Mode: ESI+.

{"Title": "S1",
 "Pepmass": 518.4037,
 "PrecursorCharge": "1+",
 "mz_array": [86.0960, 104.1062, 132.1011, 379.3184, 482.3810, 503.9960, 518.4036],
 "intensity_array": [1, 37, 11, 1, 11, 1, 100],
 "label": ["", "C5H14NO+", "C6H14NO2+", "", "C28H52NO5+", "", "precursor"]}
ID: [M+H]+ of C28H55NO7; a weak lead is LDGCC 18:0, CCCCCCCCCCCCCCCCCC(=O)OCC(O)COC(OCC[N+](C)(C)C)C(=O)[O-] or something close to it. Estimated probability 0.59. Eluted at 578 s.
Ranked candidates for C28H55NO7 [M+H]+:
LDGCC 18:0, CCCCCCCCCCCCCCCCCC(=O)OCC(O)COC(OCC[N+](C)(C)C)C(=O)[O-] 0.59
something else 0.41

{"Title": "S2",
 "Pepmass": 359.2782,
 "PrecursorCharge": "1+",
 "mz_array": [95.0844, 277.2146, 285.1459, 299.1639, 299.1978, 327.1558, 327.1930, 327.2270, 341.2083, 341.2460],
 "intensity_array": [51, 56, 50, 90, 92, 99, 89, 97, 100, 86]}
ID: Best ion formula, uncertain: C20H39O5+. This scan alone may not settle the call. Eluted at 581 s.

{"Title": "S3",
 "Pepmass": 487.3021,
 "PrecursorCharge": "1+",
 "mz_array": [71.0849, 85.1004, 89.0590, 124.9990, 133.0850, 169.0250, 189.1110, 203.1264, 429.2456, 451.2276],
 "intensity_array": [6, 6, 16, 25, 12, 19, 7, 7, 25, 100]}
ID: The ion is C22H48O9P+. This scan alone may not settle the call. Eluted at 582 s.

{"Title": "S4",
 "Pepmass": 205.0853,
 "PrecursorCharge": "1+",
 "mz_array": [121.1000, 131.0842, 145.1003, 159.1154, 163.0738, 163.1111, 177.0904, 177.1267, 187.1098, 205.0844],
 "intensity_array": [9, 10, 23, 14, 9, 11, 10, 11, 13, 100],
 "label": ["C9H13+", "C10H11+", "", "", "C10H11O2+", "", "C11H13O2+", "", "", "precursor"]}
ID: The ion is C12H13O3+. This scan alone may not settle the call. Estimated probability 0.97. Eluted at 583 s.

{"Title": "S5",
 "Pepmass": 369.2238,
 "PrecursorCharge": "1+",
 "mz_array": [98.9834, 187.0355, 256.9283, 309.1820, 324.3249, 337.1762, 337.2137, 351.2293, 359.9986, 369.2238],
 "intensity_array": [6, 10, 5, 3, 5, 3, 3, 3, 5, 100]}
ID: Best ion formula, uncertain: C18H34NaO6+. Eluted at 585 s.

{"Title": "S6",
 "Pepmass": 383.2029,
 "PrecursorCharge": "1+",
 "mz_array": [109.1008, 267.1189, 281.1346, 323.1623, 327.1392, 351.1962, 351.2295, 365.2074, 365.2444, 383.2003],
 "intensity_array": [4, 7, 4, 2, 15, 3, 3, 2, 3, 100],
 "label": ["C8H13+", "C12H20NaO5+", "C13H22NaO5+", "", "C14H24NaO7+", "", "", "", "", "precursor"]}
ID: Tentatively Tributyl citrate, CCCCOC(=O)CC(O)(CC(=O)OCCCC)C(=O)OCCCC (C18H32O7, [M+Na]+). Likely class: Carboxylic acids and derivatives. Estimated probability 0.61. Eluted at 583 s.
Ranked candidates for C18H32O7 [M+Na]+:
Tributyl citrate, CCCCOC(=O)CC(O)(CC(=O)OCCCC)C(=O)OCCCC 0.61
tris(2-methylpropyl) 2-hydroxypropane-1,2,3-tricarboxylate, CC(C)COC(=O)CC(O)(CC(=O)OCC(C)C)C(=O)OCC(C)C 0.04
something else 0.35

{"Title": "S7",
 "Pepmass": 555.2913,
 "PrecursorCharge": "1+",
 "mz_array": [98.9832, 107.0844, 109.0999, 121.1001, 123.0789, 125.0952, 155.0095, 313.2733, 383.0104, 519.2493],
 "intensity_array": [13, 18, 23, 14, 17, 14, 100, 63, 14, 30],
 "label": ["", "C8H11+", "C8H13+", "C9H13+", "C8H11O+", "C8H13O+", "", "", "", ""]}
ID: Best ion formula, uncertain: C30H44NaO8+. Estimated probability 0.60. Eluted at 581 s.

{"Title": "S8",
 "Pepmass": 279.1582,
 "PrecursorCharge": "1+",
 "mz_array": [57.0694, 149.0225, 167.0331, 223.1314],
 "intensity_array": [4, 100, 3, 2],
 "label": ["C4H9+", "C8H5O3+", "", ""]}
ID: [M+H]+ of C16H22O4; a weak lead is Dibutyl phthalate, CCCCOC(=O)c1ccccc1C(=O)OCCCC or something close to it. Likely class: Benzene and substituted derivatives. Estimated probability 0.50. Eluted at 582 s.
Ranked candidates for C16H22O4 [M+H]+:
Dibutyl phthalate, CCCCOC(=O)c1ccccc1C(=O)OCCCC 0.50
Diisobutyl phthalate, CC(C)COC(=O)c1ccccc1C(=O)OCC(C)C 0.17
something else 0.33

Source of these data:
Source given for the study: environmental samples
Mass spectrometer: LTQ Orbitrap Elite
This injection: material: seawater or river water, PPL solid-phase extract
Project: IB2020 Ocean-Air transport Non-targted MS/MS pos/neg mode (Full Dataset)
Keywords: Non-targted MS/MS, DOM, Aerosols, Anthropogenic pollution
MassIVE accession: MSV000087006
